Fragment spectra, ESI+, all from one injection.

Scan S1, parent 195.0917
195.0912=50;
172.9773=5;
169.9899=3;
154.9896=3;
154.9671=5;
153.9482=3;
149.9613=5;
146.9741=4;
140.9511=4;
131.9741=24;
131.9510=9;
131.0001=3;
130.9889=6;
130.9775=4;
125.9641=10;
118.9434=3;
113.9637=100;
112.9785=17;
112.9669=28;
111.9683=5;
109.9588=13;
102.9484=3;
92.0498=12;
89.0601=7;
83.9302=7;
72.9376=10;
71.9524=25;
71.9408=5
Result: Composition C13H11N2+; not identified further. Possibly formed in the source. Much of the strong signal is not assigned to this ion. tR 2001 s.

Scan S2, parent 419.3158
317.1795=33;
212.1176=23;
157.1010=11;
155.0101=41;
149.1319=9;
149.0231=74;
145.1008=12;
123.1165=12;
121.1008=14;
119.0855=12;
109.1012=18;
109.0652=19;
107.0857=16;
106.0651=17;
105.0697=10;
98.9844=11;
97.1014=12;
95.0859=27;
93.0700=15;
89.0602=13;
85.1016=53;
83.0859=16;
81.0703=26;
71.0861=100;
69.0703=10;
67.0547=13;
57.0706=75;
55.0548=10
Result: Likely formula C26H42O4 ([M+H]+, ion C26H43O4+). Estimated probability 0.79. tR 2005 s.
Peaks: 55.0548 = C4H7+; 57.0706 = C4H9+; 67.0547 = C5H7+; 69.0703 = C5H9+; 71.0861 = C5H11+; 81.0703 = C6H9+; 83.0859 = C6H11+; 85.1016 = C6H13+; 93.0700 = C7H9+; 95.0859 = C7H11+; 97.1014 = C7H13+; 105.0697 = C8H9+; 107.0857 = C8H11+; 109.0652 = C7H9O+; 109.1012 = C8H13+; 119.0855 = C9H11+; 121.1008 = C9H13+; 123.1165 = C9H15+; 145.1008 = C11H13+; 149.0231 = C8H5O3+; 149.1319 = C11H17+; 157.1010 = C12H13+

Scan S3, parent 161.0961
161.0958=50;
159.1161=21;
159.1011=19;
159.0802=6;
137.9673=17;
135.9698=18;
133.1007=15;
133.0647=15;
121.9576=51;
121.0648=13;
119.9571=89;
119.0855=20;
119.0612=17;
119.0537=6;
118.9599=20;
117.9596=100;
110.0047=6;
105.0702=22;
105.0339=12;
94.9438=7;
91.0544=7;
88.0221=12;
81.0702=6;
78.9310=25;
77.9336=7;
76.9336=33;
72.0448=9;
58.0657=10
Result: Best ion formula, uncertain: C11H13O+. The call may need more than this one scan. Much of the strong signal is not assigned to this ion. tR 2008 s.

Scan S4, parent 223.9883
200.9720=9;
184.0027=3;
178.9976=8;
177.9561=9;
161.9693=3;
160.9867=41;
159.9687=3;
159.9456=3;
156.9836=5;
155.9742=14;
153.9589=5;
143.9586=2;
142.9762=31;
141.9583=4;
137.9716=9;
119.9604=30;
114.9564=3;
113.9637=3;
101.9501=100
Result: Likely inorganic or metal-containing ion. Estimated probability 0.80. tR 2006 s.

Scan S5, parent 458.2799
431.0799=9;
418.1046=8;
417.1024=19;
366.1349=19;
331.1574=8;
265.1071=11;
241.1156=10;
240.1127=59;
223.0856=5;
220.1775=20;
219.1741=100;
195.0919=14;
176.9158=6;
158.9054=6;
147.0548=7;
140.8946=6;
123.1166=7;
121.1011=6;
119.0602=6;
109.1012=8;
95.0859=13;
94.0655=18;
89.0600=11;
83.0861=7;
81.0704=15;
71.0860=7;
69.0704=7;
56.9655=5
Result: Candidate ion formulas, none certain: C29H36N3O2+, score 0.58. The first would be C29H35N3O2 as [M+H]+. Assuming C29H36N3O2+: fragments: 240.1127 C14H14N3O+, 219.1741 C15H23O+, 195.0919 C13H11N2+, 147.0548 C8H7N2O+, 123.1166 C9H15+, 121.1011 C9H13+, 119.0602 C7H7N2+, 109.1012 C8H13+, 95.0859 C7H11+, 94.0655 C6H8N+, 83.0861 C6H11+, 81.0704 C6H9+, 71.0860 C5H11+, 69.0704 C5H9+. tR 2001 s.

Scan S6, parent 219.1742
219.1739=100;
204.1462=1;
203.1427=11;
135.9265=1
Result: Likely formula C15H22O ([M+H]+, ion C15H23O+). Estimated probability 0.78. tR 2002 s.
Peaks: 203.1427 = C14H19O+ loss of CH4; 219.1739 = precursor
Structure candidates for C15H22O [M+H]+, most likely first: 2,2,3,4,5,6,7-heptamethyl-4H-1-benzofuran, CC1=C2OC(C)(C)C(C)=C2C(C)C(C)=C1C 0.07; 3,4,4a,8,8-pentamethyl-6,7-dihydro-5H-naphthalen-2-one, CC1=C(C)C2(C)CCCC(C)(C)C2=CC1=O 0.04; something else 0.89

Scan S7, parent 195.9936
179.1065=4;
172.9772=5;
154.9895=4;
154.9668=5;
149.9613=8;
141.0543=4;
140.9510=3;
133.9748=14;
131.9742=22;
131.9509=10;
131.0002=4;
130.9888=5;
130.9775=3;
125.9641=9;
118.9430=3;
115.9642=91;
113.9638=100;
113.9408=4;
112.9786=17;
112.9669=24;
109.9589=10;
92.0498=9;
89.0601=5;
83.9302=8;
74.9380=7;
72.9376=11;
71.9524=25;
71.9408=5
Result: Likely inorganic or metal-containing ion. Estimated probability 0.80. tR 2013 s.

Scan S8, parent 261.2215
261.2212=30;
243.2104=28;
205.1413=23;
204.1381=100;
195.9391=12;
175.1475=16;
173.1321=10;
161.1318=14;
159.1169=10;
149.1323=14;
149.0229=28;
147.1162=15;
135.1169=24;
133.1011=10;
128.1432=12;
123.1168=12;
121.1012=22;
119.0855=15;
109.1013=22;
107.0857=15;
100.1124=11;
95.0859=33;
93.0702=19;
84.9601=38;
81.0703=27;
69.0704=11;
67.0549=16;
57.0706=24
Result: Composition C18H29O+; not identified further. Estimated probability 1.00. tR 2000 s.
Peaks: 57.0706 = C4H9+; 67.0549 = C5H7+; 69.0704 = C5H9+; 81.0703 = C6H9+; 93.0702 = C7H9+; 95.0859 = C7H11+; 107.0857 = C8H11+; 109.1013 = C8H13+; 119.0855 = C9H11+; 121.1012 = C9H13+; 123.1168 = C9H15+; 133.1011 = C10H13+; 135.1169 = C10H15+; 147.1162 = C11H15+; 149.1323 = C11H17+; 159.1169 = C12H15+; 161.1318 = C12H17+; 173.1321 = C13H17+ loss of C5H12O; 175.1475 = C13H19+ loss of C5H10O; 243.2104 = C18H27+ loss of H2O; 261.2212 = precursor

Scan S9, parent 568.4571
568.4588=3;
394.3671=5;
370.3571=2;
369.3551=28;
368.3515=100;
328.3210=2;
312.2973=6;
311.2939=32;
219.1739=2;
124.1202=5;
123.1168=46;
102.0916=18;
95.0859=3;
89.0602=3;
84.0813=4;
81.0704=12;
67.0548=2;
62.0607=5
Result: Likely formula C33H61NO6 ([M+H]+, ion C33H62NO6+). tR 1999 s.

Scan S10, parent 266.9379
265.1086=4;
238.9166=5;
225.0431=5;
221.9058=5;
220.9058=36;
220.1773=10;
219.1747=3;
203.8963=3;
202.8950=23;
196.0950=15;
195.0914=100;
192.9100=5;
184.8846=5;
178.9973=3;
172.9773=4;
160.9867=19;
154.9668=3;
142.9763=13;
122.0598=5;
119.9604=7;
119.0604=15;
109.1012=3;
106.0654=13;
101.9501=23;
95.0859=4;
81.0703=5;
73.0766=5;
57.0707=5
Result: Unknown. tR 2000 s.

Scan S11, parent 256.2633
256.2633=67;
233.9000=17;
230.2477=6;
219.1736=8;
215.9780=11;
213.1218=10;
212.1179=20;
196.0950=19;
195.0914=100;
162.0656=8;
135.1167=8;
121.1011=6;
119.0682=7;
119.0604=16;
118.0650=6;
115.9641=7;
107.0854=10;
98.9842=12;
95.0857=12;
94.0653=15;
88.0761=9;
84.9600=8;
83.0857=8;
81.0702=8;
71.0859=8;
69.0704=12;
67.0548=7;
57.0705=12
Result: Best ion formula, uncertain: C16H34NO+. Much of the strong signal is not assigned to this ion. tR 1999 s.

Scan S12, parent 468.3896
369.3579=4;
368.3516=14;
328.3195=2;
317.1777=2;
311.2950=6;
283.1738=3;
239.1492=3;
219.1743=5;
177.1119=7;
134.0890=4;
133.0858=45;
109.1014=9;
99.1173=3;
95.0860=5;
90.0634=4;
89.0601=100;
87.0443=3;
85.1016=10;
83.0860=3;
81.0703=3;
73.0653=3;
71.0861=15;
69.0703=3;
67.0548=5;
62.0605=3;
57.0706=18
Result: Tentatively Hexaethylene glycol monododecyl ether, CCCCCCCCCCCCOCCOCCOCCOCCOCCOCCO or a related isomer (C24H50O7, [M+NH4]+). Class: Organooxygen compounds. Estimated probability 0.52. tR 2001 s.
Peaks: 57.0706 = C4H9+; 67.0548 = C5H7+; 71.0861 = C5H11+; 85.1016 = C6H13+; 95.0860 = C7H11+; 109.1014 = C8H13+; 219.1743 = C15H23O+
Structure candidates for C24H50O7 [M+NH4]+, most likely first: Hexaethylene glycol monododecyl ether, CCCCCCCCCCCCOCCOCCOCCOCCOCCOCCO 0.33; something else 0.67

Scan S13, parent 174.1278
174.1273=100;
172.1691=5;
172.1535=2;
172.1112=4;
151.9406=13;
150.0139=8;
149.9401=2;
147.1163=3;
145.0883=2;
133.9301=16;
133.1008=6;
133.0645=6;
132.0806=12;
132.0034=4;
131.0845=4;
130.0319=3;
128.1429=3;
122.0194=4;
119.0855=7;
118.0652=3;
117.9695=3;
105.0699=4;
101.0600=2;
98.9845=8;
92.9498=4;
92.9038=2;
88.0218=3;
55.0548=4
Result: Best ion formula, uncertain: C12H16N+. Possibly formed in the source. tR 2013 s.

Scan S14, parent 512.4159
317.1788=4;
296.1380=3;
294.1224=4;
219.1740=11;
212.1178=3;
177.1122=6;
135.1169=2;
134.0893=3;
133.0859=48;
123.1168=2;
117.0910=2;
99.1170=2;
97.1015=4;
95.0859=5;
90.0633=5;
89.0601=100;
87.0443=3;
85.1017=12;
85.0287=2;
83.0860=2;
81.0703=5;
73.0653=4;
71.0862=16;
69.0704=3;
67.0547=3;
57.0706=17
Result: Tentatively Dodecylheptaglycol, CCCCCCCCCCCCOCCOCCOCCOCCOCCOCCOCCO or a related isomer (C26H54O8, [M+NH4]+). Class: Organooxygen compounds. Estimated probability 0.52. tR 1994 s.
Peaks: 57.0706 = C4H9+; 71.0862 = C5H11+; 81.0703 = C6H9+; 85.1017 = C6H13+; 89.0601 = C4H9O2+; 95.0859 = C7H11+; 133.0859 = C6H13O3+; 177.1122 = C8H17O4+; 219.1740 = C15H23O+
Structure candidates for C26H54O8 [M+NH4]+, most likely first: Dodecylheptaglycol, CCCCCCCCCCCCOCCOCCOCCOCCOCCOCCOCCO 0.32; something else 0.68

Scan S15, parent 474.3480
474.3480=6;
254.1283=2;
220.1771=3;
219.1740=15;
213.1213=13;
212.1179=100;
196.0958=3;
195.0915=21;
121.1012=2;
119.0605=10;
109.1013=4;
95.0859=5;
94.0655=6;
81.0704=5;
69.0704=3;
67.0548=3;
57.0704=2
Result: Candidate ion formulas, none certain: C31H44N3O+, score 0.15. Small ions: 119.0605 C7H7N2+, 95.0859 C7H11+, 94.0655 C6H8N+, 81.0704 C6H9+. tR 2010 s.

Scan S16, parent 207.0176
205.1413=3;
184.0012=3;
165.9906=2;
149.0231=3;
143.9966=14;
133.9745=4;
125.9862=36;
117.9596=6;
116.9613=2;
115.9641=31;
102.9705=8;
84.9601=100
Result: Likely inorganic or metal-containing ion. Estimated probability 0.80. tR 1998 s.

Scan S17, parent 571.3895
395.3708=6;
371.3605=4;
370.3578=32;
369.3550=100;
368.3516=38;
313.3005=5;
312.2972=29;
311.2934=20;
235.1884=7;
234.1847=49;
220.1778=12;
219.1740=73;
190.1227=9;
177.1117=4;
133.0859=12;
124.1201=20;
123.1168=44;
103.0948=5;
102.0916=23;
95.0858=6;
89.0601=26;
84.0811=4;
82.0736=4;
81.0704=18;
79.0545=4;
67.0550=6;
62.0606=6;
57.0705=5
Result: Small ions: 133.0859 C6H13O3+, 123.1168 C9H15+, 102.0916 C5H12NO+, 95.0858 C7H11+, 89.0601 C4H9O2+, 81.0704 C6H9+. Often a marker: 89.0601 (polyethylene glycol unit); isomers are possible. tR 2012 s.

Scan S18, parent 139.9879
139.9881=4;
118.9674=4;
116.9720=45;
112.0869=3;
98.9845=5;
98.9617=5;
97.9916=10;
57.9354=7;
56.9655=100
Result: Likely inorganic or metal-containing ion. Estimated probability 0.80. tR 1995 s.

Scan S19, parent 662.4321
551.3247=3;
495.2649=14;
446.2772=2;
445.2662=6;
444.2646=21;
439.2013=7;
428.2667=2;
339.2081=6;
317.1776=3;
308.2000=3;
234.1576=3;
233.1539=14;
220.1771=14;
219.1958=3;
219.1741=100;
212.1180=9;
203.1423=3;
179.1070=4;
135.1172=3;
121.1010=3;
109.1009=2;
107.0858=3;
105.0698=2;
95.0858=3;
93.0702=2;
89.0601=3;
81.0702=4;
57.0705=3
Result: Best ion formula, uncertain: C30H64NO14+. The call may need more than this one scan. Estimated probability 0.55. tR 1997 s.
Peaks: 179.1070 = C11H15O2+; 219.1741 = C15H23O+; 233.1539 = C15H21O2+

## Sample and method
Sample origin: Nelumbo nucifera
Acquired on: Q Exactive
Study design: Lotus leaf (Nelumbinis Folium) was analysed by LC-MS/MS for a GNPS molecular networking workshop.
Material: leaf
Method: Q Exactive
Project: Workshop molecular network
